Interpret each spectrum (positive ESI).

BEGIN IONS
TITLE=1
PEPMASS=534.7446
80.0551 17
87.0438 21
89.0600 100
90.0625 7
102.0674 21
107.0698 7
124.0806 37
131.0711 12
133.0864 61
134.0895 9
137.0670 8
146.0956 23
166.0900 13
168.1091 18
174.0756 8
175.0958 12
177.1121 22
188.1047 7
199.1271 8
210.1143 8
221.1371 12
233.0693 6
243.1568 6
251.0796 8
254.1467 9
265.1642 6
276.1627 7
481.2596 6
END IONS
Small ions: 107.0698 C4H11O3+, 89.0600 C4H9O2+, 87.0438 C4H7O2+. Retention time: 259 s.

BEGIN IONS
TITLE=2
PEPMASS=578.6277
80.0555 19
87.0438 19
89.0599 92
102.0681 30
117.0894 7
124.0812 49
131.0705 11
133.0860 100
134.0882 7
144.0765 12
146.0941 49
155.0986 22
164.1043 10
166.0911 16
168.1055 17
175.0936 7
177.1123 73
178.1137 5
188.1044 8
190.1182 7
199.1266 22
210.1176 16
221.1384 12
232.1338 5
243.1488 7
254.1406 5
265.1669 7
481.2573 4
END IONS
Small ions: 89.0599 C4H9O2+, 87.0438 C4H7O2+. Retention time: 263 s.

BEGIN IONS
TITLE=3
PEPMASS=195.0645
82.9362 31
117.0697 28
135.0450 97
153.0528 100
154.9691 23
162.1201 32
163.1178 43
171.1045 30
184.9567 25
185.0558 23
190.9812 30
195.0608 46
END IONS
Precursor loses C2H2O to 153.0528. The ion is C10H11O4+. This scan alone may not settle the call. Retention time: 114 s.

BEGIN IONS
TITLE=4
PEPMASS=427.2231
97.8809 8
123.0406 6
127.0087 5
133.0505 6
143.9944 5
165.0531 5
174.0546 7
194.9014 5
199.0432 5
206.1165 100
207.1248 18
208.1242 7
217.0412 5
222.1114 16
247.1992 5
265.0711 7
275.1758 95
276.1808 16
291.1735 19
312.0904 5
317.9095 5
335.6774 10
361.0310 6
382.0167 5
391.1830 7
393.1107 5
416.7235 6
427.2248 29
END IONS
Candidate ion formulas, none certain: C24H31N2O5+ (68% of fragment height). Retention time: 148 s.

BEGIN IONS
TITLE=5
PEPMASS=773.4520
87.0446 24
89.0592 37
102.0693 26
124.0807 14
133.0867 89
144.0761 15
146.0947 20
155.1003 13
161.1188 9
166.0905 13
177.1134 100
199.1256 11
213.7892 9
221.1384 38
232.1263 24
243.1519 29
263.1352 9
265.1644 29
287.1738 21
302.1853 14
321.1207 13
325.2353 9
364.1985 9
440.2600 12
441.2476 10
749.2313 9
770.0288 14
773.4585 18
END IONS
Small ions: 144.0761 C5H10N3O2+, 89.0592 C4H9O2+, 87.0446 C4H7O2+. Retention time: 261 s.

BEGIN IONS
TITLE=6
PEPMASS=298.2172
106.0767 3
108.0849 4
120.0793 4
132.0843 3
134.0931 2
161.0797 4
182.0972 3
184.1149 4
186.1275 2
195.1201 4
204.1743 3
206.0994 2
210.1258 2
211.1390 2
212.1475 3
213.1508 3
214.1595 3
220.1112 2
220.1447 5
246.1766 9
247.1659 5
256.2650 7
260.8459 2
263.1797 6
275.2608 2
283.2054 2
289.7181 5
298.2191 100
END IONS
Precursor loses H2O + NH3 to 263.1797. Retention time: 463 s.

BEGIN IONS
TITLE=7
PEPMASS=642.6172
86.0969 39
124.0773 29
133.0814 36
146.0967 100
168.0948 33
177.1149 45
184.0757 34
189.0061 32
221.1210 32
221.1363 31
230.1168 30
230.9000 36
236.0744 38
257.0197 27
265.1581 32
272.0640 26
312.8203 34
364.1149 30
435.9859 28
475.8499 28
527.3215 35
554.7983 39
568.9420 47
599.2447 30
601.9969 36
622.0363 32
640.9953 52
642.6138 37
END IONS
Small ions: 146.0967 C10H12N+, 86.0969 C5H12N+. Retention time: 245 s.

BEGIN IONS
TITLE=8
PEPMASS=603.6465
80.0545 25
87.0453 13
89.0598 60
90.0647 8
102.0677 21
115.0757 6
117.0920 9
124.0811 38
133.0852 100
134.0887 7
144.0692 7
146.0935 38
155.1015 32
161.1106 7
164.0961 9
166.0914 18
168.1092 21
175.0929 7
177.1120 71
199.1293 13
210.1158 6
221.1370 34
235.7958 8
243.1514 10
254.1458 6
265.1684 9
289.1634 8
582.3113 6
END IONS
Small ions: 117.0920 C6H13O2+, 89.0598 C4H9O2+, 87.0453 C4H7O2+. Retention time: 264 s.

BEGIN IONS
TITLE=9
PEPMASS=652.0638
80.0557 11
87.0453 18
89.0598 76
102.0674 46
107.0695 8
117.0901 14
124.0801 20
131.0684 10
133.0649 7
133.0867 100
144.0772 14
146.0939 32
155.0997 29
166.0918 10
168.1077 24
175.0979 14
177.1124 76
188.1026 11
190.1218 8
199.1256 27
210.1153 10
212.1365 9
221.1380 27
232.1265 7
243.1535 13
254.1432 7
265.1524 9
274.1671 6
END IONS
Small ions: 107.0695 C4H11O3+, 89.0598 C4H9O2+, 87.0453 C4H7O2+. Retention time: 262 s.

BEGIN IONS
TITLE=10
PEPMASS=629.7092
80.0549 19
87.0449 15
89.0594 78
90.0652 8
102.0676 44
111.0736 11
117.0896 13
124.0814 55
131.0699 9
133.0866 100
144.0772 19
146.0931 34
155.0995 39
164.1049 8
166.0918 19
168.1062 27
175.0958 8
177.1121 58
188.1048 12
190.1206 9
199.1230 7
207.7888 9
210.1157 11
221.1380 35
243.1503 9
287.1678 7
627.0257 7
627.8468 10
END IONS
Small ions: 133.0866 C6H13O3+, 89.0594 C4H9O2+, 87.0449 C4H7O2+. Retention time: 261 s.

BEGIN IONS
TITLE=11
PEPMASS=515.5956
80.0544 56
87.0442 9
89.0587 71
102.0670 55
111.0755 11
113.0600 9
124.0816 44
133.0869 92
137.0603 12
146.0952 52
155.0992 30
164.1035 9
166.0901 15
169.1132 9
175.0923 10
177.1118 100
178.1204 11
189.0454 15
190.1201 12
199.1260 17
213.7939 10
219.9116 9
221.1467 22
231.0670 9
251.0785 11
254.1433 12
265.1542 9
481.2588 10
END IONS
Small ions: 89.0587 C4H9O2+, 87.0442 C4H7O2+. Retention time: 259 s.

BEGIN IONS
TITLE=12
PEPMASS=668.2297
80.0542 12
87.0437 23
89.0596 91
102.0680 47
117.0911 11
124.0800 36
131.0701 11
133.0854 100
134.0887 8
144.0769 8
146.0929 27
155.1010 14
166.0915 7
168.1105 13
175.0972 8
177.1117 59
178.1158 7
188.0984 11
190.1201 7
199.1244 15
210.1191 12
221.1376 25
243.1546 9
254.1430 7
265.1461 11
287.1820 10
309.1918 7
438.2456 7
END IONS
Small ions: 89.0596 C4H9O2+, 87.0437 C4H7O2+. Retention time: 262 s.

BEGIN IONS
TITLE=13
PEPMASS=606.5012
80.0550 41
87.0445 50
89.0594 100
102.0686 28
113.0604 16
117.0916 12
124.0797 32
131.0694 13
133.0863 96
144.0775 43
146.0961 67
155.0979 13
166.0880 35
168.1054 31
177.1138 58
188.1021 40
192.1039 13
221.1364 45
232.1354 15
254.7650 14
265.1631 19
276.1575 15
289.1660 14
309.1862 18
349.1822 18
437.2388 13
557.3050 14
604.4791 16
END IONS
Small ions: 146.0961 C10H12N+, 89.0594 C4H9O2+, 87.0445 C4H7O2+. Retention time: 264 s.

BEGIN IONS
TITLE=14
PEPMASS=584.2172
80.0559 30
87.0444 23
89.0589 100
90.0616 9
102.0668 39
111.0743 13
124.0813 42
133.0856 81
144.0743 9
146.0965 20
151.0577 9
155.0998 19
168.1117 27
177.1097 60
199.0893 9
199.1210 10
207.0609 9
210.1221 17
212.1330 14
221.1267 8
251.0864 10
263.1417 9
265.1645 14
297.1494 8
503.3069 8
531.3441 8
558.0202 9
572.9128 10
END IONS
Small ions: 146.0965 C10H12N+, 89.0589 C4H9O2+, 87.0444 C4H7O2+. Retention time: 264 s.

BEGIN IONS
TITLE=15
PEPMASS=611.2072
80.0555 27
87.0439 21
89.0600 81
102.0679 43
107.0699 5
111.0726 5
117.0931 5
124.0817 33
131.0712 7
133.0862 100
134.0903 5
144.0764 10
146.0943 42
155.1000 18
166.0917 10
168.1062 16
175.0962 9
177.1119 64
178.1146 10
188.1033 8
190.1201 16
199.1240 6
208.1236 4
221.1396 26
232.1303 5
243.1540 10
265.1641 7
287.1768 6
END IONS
Small ions: 107.0699 C4H11O3+, 89.0600 C4H9O2+, 87.0439 C4H7O2+. Retention time: 260 s.

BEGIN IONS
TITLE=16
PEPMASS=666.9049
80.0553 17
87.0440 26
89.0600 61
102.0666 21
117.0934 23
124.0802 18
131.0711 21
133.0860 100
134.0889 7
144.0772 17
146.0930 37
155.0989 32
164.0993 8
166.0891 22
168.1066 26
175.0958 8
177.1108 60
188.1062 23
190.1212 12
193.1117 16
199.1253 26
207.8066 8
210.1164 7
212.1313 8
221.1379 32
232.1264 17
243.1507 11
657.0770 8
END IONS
Small ions: 131.0711 C6H11O3+, 89.0600 C4H9O2+, 87.0440 C4H7O2+. Retention time: 263 s.

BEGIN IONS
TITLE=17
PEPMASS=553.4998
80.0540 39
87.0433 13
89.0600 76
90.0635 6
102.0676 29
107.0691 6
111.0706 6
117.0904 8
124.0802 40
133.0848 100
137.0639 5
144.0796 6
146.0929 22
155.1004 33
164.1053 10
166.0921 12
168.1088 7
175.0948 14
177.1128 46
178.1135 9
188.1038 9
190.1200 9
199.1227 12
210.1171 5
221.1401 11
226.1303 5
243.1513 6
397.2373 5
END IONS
Small ions: 107.0691 C4H11O3+, 89.0600 C4H9O2+, 87.0433 C4H7O2+. Retention time: 257 s.

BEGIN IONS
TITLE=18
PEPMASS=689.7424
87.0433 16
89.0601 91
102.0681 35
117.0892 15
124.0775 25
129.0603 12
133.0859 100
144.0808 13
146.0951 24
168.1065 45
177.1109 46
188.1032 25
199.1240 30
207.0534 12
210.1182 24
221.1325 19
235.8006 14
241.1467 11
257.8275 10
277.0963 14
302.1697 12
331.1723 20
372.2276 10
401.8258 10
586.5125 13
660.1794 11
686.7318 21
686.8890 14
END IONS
Small ions: 144.0808 C10H10N+, 89.0601 C4H9O2+, 87.0433 C4H7O2+. Retention time: 263 s.

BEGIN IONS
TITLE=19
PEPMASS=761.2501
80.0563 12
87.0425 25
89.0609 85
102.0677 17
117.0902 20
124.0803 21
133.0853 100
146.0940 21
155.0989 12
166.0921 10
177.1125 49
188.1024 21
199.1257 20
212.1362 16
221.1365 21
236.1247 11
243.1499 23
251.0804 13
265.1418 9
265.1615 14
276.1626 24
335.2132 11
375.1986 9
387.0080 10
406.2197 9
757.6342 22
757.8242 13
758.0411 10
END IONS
Small ions: 89.0609 C4H9O2+. Retention time: 260 s.

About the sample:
Sample origin: Homo sapiens
Acquired on: impact
Sample: method: C18 reverse phase, ESI positive, Maxis Impact HD; time: day 24; material: feces; clinical group: healthy; extract: ethanol-water (9:1)
Project: Malawi Legume Study
Repository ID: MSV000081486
